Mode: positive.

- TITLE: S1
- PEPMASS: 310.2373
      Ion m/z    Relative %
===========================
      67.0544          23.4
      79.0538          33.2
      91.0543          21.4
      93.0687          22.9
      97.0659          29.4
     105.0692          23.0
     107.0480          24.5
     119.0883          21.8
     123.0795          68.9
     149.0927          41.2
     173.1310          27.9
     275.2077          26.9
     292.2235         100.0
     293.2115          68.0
Ion formula C18H32NO3+; adduct and structure open. It comes off at 5.3 min.
Annotated peaks: 293.2115 = C18H29O3+ (NH3 lost); 123.0795 = C8H11O+; 107.0480 = C7H7O+; 105.0692 = C8H9+; 93.0687 = C7H9+; 91.0543 = C7H7+; 79.0538 = C6H7+; 67.0544 = C5H7+

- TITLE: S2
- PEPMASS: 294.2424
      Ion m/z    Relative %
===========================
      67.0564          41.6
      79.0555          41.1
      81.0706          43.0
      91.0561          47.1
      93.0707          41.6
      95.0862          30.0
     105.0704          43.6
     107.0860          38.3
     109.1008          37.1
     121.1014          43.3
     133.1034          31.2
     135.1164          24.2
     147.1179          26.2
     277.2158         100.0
Tentative composition C18H32NO2+. It comes off at 5.3 min.
Annotated peaks: 277.2158 = C18H29O2+ (NH3 lost); 135.1164 = C10H15+; 121.1014 = C9H13+; 109.1008 = C8H13+; 107.0860 = C8H11+; 105.0704 = C8H9+; 95.0862 = C7H11+; 93.0707 = C7H9+; 81.0706 = C6H9+

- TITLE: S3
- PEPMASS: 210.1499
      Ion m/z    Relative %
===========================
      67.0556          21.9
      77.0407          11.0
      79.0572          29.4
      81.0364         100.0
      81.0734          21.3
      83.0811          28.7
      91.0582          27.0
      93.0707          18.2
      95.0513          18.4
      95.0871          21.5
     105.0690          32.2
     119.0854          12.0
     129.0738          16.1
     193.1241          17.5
Ion formula C12H20NO2+; adduct and structure open. A better scan would help confirm this. Some main peaks are unassigned, so the spectrum may be mixed. It comes off at 5.2 min.

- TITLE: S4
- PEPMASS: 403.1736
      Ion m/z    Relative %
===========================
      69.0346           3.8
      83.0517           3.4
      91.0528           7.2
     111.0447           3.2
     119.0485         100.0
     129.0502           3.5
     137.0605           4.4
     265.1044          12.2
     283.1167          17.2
C22H27O7+; most likely C22H26O7 as [M+H]+. No structure assigned. It comes off at 5.3 min.
Annotated peaks: 283.1167 = C14H19O6+; 137.0605 = C8H9O2+; 119.0485 = C8H7O+

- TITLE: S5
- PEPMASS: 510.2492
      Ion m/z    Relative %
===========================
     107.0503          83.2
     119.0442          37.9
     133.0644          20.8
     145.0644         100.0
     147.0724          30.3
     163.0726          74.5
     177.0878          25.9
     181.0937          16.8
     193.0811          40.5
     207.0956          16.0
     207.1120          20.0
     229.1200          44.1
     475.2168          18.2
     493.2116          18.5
Ion formula C29H36NO7+; adduct and structure open. A better scan would help confirm this. It comes off at 5.4 min.

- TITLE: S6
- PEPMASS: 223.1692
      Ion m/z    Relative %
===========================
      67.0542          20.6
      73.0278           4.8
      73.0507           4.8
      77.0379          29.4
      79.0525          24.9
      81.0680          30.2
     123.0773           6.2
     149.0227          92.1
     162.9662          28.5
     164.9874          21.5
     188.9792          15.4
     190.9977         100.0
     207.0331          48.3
Tentative composition C14H23O2+. Some main peaks are unassigned, so the spectrum may be mixed. It comes off at 5.3 min.

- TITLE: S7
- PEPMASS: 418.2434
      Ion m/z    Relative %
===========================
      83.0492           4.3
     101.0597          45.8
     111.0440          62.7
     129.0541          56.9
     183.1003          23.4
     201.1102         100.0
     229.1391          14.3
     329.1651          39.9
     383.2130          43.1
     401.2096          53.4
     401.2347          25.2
Ion formula C20H36NO8+; adduct and structure open. A better scan would help confirm this. It comes off at 5.3 min.

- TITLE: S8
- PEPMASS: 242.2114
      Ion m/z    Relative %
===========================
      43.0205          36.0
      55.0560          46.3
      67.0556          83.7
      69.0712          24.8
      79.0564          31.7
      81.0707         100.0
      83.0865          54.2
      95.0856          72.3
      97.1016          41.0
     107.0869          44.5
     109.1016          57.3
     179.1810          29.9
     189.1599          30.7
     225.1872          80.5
By mass alone: 109.1016 C8H13+, 97.1016 C7H13+, 95.0856 C7H11+, 83.0865 C6H11+, 81.0707 C6H9+. It comes off at 5.3 min.

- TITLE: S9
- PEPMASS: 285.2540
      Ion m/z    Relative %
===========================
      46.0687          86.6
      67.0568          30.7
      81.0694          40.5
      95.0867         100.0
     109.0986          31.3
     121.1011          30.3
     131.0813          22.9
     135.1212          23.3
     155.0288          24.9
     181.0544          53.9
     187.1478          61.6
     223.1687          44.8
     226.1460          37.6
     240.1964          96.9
Mass differences fit C2H7N to 240.1964. By mass alone: 131.0813 C5H11N2O2+, 121.1011 C9H13+, 81.0694 C6H9+. It comes off at 5.3 min.

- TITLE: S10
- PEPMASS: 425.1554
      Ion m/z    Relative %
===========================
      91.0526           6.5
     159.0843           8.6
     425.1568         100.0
Tentative composition C22H26NaO7+. This ion alone may not settle the call. It comes off at 5.3 min.

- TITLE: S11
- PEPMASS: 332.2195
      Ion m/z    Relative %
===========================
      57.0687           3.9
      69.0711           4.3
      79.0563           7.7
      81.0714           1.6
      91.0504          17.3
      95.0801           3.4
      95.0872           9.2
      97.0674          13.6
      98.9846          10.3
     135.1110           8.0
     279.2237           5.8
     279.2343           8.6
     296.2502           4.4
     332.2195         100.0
Ion formula C18H31NNaO3+; adduct and structure open. This ion alone may not settle the call. It comes off at 5.3 min.

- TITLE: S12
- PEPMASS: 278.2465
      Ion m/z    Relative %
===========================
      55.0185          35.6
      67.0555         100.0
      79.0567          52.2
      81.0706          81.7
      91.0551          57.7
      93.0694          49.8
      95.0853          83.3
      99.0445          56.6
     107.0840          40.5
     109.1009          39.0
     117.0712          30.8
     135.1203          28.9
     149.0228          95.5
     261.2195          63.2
Tentative composition C18H32NO+. This ion alone may not settle the call. It comes off at 5.3 min.

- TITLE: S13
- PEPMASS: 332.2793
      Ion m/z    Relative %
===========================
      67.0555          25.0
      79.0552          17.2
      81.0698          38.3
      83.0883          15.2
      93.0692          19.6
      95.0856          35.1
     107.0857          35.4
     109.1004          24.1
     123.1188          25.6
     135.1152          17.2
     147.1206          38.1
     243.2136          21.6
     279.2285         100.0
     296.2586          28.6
Tentative composition C18H38NO4+. A better scan would help confirm this. It comes off at 5.2 min.

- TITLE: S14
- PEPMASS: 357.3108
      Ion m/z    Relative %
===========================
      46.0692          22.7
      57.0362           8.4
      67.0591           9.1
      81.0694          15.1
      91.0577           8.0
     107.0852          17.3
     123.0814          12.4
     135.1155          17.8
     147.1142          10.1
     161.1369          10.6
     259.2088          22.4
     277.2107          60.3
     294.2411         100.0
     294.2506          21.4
By mass alone: 123.0814 C8H11O+, 107.0852 C8H11+, 81.0694 C6H9+. It comes off at 5.3 min.

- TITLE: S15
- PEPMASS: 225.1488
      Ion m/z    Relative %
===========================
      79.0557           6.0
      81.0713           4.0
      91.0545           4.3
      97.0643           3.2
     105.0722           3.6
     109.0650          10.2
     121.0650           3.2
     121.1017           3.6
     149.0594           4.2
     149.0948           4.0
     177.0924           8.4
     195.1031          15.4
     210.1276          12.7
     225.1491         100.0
Ion formula C13H21O3+; adduct and structure open. A better scan would help confirm this. It comes off at 5.2 min.

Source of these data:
Source given for the study: unidentified soil organisms
Acquired on: TripleTOF 5600
Study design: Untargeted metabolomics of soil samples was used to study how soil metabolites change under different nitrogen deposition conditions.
Method: positive mode, TripleTOF 5600
Material: soil
Dataset: Nitrogen deposition soil samples
